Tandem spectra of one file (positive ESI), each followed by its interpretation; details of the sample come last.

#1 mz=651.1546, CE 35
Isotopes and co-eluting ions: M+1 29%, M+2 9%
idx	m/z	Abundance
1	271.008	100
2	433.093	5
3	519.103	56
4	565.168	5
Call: Likely formula C29H30O17 ([M+H]+, ion C29H31O17+). This scan alone may not settle the call. Confidence 0.77. RT 60.9 min.

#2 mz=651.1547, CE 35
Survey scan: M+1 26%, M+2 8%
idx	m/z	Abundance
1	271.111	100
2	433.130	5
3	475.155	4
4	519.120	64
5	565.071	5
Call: Likely formula C29H30O17 ([M+H]+, ion C29H31O17+). This scan alone may not settle the call. Confidence 0.77. RT 60.9 min.

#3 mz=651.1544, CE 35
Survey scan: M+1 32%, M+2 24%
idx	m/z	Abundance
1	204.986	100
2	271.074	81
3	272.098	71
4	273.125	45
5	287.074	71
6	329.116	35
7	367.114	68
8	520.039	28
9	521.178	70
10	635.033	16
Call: The ion is C29H31O17+. This scan alone may not settle the call. RT 61.0 min.

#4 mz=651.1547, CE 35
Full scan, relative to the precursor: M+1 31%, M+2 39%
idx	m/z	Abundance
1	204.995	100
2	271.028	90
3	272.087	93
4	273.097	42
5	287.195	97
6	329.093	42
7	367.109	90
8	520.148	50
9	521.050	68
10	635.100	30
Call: The ion is C29H31O17+. This scan alone may not settle the call. Much of the strong signal is not assigned to this ion. RT 61.0 min.

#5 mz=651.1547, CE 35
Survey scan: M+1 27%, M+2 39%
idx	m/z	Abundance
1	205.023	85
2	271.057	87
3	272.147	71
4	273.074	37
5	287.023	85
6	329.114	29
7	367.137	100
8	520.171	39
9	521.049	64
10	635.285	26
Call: The ion is C29H31O17+. This scan alone may not settle the call. RT 61.1 min.

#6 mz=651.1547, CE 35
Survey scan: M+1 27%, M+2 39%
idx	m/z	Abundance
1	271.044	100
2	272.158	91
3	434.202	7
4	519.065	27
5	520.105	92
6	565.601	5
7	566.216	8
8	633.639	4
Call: The ion is C29H31O17+. This scan alone may not settle the call. Confidence 0.98. RT 61.1 min.

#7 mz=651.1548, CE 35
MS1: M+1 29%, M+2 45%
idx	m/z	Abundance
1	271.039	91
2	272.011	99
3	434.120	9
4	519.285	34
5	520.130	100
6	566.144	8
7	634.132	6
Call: The ion is C29H31O17+. This scan alone may not settle the call. Confidence 0.98. RT 61.1 min.

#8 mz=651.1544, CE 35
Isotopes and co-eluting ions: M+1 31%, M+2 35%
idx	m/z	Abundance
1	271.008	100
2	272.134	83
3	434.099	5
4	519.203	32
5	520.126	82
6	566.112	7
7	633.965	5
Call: The ion is C29H31O17+. This scan alone may not settle the call. Much of the strong signal is not assigned to this ion. RT 61.2 min.

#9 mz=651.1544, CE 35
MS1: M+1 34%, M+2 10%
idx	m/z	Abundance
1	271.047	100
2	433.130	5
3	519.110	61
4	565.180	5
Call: The ion is C29H31O17+. This scan alone may not settle the call. RT 61.3 min.

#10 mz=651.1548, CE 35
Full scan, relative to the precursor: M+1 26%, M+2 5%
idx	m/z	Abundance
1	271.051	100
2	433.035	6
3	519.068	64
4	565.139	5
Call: The ion is C29H31O17+. This scan alone may not settle the call. Much of the strong signal is not assigned to this ion. RT 61.4 min.

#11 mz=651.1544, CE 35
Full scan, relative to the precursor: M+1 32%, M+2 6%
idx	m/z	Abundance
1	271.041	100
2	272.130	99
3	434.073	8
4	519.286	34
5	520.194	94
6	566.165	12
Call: The ion is C29H31O17+. This scan alone may not settle the call. Much of the strong signal is not assigned to this ion. RT 61.5 min.

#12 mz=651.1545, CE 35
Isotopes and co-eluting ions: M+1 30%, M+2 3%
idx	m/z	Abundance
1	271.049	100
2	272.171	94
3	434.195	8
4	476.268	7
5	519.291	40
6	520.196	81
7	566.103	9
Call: The ion is C29H31O17+. This scan alone may not settle the call. Much of the strong signal is not assigned to this ion. RT 61.6 min.

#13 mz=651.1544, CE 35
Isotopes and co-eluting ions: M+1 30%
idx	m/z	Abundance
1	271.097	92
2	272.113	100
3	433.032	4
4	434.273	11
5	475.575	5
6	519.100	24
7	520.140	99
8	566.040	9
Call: The ion is C29H31O17+. This scan alone may not settle the call. RT 61.6 min.

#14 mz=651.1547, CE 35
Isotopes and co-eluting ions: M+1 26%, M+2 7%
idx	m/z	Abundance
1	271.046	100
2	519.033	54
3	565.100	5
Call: Likely formula C29H30O17 ([M+H]+, ion C29H31O17+). This scan alone may not settle the call. Confidence 0.77. RT 61.7 min.

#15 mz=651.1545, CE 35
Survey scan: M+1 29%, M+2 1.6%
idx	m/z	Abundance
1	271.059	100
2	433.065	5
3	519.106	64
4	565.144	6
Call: Likely formula C29H30O17 ([M+H]+, ion C29H31O17+). This scan alone may not settle the call. Confidence 0.77. RT 61.8 min.

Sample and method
Listed for the study as a whole: Petroselinum crispum, blank sample
Acquired on: LTQ-FT (Thermo Fisher Scientific)
Sample: tissue: shoot; treatment: greenhouse grown; cultivar: Paramount
Title: LC-MS analysis of parsley
Accession: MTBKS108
